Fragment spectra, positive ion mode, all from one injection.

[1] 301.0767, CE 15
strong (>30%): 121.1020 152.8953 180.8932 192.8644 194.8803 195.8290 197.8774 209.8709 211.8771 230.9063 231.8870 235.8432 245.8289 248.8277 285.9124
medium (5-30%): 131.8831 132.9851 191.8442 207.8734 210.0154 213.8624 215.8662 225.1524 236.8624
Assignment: Precursor loses C3H9NO2 to 210.0154. By mass alone: 121.1020 C9H13+. Retention 20.6 min.

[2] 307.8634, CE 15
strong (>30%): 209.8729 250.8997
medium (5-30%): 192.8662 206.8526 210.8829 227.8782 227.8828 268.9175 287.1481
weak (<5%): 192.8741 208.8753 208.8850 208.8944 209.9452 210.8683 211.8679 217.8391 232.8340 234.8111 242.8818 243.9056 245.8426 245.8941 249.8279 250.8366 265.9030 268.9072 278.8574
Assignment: Likely inorganic or metal-containing ion. This scan alone may not settle the call. The spectrum may be mixed. Retention 20.6 min.

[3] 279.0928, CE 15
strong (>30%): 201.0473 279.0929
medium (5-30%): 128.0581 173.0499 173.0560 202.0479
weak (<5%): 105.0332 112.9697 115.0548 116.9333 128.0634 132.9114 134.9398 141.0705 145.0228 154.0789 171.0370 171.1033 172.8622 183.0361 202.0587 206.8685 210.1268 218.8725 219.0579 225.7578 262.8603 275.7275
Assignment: Tentatively Triphenylphosphine oxide, O=P(c1ccccc1)(c1ccccc1)c1ccccc1 (C18H15OP, [M+H]+). Class: Benzene and substituted derivatives. This scan alone may not settle the call. Retention 20.9 min.
Peak formulas, by exact mass: 201.0473 C12H10OP+ (loss of C6H6); 279.0929 precursor
Ranked candidates for C18H15OP [M+H]+: 0.67 Triphenylphosphine oxide, O=P(c1ccccc1)(c1ccccc1)c1ccccc1; 0.33 other

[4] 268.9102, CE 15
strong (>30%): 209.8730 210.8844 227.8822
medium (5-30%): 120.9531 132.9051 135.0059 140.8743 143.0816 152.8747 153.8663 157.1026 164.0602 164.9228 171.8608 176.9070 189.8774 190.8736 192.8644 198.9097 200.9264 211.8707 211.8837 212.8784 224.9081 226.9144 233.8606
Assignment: Unassigned. Retention 20.9 min.

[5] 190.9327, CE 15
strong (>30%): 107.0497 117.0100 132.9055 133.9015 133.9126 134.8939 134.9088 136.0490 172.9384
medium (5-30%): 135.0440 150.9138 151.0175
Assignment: Likely inorganic or metal-containing ion. This scan alone may not settle the call. Retention 20.9 min.

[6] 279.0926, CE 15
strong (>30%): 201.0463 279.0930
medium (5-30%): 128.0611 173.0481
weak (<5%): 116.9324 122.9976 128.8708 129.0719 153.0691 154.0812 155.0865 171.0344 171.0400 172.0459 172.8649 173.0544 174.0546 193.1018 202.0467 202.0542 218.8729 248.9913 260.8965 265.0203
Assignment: Tentatively Triphenylphosphine oxide, O=P(c1ccccc1)(c1ccccc1)c1ccccc1 (C18H15OP, [M+H]+). Class: Benzene and substituted derivatives. This scan alone may not settle the call. Retention 21.2 min.
Peak formulas, by exact mass: 201.0463 C12H10OP+ (loss of C6H6); 279.0930 precursor
Ranked candidates for C18H15OP [M+H]+: 0.58 Triphenylphosphine oxide, O=P(c1ccccc1)(c1ccccc1)c1ccccc1; 0.42 other

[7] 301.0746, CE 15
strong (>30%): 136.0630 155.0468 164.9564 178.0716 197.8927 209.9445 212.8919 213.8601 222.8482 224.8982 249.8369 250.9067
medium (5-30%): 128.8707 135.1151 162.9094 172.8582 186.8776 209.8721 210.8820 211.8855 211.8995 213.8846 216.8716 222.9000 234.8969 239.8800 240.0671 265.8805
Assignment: Ion formula probably C18H15NaOP+. This ion alone may not settle the call. Much of the strong signal is not assigned to this ion. Retention 21.2 min.

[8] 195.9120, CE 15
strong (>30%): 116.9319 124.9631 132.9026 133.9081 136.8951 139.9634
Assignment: Ion formula probably C6HCl2KN+. This scan alone may not settle the call. Much of the strong signal is not assigned to this ion. Retention 21.4 min.

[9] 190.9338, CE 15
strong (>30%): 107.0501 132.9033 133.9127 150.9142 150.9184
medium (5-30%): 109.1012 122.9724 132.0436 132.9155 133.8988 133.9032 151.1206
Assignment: Likely inorganic or metal-containing ion. This scan alone may not settle the call. Retention 21.5 min.

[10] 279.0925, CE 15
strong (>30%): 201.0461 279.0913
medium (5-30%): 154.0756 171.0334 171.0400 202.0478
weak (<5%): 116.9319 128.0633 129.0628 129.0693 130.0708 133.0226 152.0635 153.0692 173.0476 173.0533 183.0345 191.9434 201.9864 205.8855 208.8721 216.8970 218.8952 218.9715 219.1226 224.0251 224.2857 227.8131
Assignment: Tentatively Triphenylphosphine oxide, O=P(c1ccccc1)(c1ccccc1)c1ccccc1 (C18H15OP, [M+H]+). Class: Benzene and substituted derivatives. This scan alone may not settle the call. Retention 21.8 min.
Peak formulas, by exact mass: 201.0461 C12H10OP+ (loss of C6H6); 279.0913 precursor
Ranked candidates for C18H15OP [M+H]+: 0.54 Triphenylphosphine oxide, O=P(c1ccccc1)(c1ccccc1)c1ccccc1; 0.46 other

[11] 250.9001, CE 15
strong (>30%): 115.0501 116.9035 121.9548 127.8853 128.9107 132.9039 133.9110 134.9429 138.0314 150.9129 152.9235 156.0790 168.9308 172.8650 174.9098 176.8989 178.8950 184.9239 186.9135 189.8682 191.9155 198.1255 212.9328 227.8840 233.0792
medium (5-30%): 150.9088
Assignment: Precursor loses H3PO4 to 152.9235. Retention 21.8 min.

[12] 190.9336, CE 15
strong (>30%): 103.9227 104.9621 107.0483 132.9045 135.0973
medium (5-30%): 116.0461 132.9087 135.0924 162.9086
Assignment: Likely inorganic or metal-containing ion. This scan alone may not settle the call. Retention 21.8 min.

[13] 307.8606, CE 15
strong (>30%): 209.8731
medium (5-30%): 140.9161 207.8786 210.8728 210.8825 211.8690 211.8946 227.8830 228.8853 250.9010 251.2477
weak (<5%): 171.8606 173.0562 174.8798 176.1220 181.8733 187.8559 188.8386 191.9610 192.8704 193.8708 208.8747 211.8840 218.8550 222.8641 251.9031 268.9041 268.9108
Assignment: Likely inorganic or metal-containing ion. Retention 21.9 min.

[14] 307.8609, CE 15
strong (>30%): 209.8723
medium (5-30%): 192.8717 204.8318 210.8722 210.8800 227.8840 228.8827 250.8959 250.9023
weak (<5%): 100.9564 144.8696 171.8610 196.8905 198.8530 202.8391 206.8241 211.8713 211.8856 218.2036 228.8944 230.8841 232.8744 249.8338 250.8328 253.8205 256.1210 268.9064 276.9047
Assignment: Likely inorganic or metal-containing ion. This scan alone may not settle the call. Retention 22.2 min.

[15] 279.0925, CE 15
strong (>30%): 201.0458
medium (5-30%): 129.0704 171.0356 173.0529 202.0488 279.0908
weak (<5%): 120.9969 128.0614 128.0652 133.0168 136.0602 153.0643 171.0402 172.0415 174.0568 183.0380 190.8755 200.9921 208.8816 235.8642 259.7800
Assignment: Tentatively Triphenylphosphine oxide, O=P(c1ccccc1)(c1ccccc1)c1ccccc1 (C18H15OP, [M+H]+). Class: Benzene and substituted derivatives. This scan alone may not settle the call. Retention 22.4 min.
Peak formulas, by exact mass: 201.0458 C12H10OP+ (loss of C6H6); 279.0908 precursor
Ranked candidates for C18H15OP [M+H]+: 0.58 Triphenylphosphine oxide, O=P(c1ccccc1)(c1ccccc1)c1ccccc1; 0.42 other

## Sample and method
MS platform: Waters SYNAPT G2-S
